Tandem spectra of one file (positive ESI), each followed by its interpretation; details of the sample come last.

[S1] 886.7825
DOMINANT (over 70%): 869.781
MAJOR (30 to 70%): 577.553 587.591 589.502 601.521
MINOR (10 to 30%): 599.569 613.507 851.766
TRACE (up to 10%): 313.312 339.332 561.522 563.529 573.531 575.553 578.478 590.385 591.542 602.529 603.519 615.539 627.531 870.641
Ion formula probably C56H104NO6+. It comes off at 1640 s.
Fragment ions: m/z 577.553 C38H73O3+; m/z 601.521 C39H69O4+; m/z 613.507 C39H67NO4+•; m/z 869.781 C56H103NO5+•

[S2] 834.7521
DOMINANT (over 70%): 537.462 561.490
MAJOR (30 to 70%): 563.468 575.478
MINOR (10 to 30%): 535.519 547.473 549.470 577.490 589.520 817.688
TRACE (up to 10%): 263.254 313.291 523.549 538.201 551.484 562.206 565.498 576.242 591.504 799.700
The ion is C52H100NO6+. Some main peaks are unassigned, so the spectrum may be mixed. It comes off at 1641 s.

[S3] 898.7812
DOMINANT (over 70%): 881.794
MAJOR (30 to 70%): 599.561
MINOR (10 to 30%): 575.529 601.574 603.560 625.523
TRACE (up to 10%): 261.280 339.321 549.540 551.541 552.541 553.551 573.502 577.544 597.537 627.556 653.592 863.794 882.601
Ion formula probably C57H104NO6+. It comes off at 1636 s.

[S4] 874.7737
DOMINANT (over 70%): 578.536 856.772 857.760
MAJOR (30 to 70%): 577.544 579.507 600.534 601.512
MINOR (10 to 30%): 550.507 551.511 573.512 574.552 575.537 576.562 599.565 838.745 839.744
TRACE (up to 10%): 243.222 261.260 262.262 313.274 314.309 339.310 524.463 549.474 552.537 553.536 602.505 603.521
Ion formula probably C55H102NO6+. The selected precursor is its M+2 isotope peak. It comes off at 1640 s.

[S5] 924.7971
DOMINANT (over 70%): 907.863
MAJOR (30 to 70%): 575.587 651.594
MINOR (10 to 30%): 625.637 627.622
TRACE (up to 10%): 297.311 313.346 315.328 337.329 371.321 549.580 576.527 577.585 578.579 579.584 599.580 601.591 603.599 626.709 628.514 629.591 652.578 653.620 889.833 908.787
Ion formula probably C59H106NO6+. Some main peaks are unassigned, so the spectrum may be mixed. It comes off at 1639 s.

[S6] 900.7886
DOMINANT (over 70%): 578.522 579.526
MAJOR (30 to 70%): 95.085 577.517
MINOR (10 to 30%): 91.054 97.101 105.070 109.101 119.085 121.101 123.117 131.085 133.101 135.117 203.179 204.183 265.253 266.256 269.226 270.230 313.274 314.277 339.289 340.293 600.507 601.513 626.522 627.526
The ion is C57H104NO6+. Class: Glycerolipids. The selected precursor is its M+2 isotope peak. It comes off at 1646 s.

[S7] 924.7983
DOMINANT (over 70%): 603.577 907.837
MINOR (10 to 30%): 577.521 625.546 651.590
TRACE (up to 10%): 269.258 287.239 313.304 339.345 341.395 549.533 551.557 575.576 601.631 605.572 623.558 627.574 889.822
Ion formula probably C59H106NO6+. It comes off at 1648 s.

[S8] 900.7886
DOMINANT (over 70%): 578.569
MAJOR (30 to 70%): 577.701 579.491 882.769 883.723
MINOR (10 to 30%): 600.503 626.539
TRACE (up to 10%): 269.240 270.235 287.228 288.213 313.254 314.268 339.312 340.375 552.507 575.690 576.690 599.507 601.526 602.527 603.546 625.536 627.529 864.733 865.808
The ion is C57H104NO6+. The selected precursor is its M+2 isotope peak. It comes off at 1647 s.

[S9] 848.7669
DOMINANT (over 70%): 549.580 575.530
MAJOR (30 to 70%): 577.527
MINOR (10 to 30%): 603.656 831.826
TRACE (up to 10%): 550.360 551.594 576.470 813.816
Ion formula probably C53H102NO6+. It comes off at 1646 s.

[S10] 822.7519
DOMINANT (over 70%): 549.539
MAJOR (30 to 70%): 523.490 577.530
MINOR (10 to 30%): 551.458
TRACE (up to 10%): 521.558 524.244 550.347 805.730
Ion formula probably C51H100NO6+. This scan alone may not settle the call. It comes off at 1648 s.

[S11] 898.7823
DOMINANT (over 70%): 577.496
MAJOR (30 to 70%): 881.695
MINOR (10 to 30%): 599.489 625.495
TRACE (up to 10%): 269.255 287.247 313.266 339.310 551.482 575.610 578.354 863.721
The ion is C57H104NO6+. This scan alone may not settle the call. Some main peaks are unassigned, so the spectrum may be mixed. It comes off at 1646 s.

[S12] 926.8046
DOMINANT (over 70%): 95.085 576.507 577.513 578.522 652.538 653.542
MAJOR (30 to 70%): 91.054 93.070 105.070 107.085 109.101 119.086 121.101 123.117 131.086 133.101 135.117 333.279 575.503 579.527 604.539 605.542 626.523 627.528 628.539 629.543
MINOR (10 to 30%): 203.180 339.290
The ion is C59H106NO6+. The selected precursor is its M+2 isotope peak. It comes off at 1641 s.

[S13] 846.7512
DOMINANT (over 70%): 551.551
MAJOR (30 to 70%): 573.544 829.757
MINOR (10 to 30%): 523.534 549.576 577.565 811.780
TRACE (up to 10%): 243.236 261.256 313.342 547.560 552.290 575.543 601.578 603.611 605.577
Ion formula probably C53H100NO6+. It comes off at 1640 s.

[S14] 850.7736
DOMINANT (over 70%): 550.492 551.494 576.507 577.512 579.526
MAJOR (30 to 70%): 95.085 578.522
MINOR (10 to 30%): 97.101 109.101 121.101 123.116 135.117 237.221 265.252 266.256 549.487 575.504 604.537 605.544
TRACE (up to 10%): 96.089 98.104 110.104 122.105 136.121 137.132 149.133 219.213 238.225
The ion is C53H102NO6+. The selected precursor is its M+2 isotope peak. It comes off at 1648 s.

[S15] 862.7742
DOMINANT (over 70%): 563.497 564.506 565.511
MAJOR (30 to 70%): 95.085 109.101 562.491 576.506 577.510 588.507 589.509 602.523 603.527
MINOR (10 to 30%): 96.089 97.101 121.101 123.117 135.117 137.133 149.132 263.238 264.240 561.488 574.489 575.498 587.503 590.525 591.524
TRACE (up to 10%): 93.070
The ion is C54H102NO6+. The selected precursor is its M+2 isotope peak. It comes off at 1642 s.

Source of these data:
Species: Homo sapiens
Material: plasma
Method: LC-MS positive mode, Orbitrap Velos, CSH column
Extract: modified Folch chloroform/methanol
Title: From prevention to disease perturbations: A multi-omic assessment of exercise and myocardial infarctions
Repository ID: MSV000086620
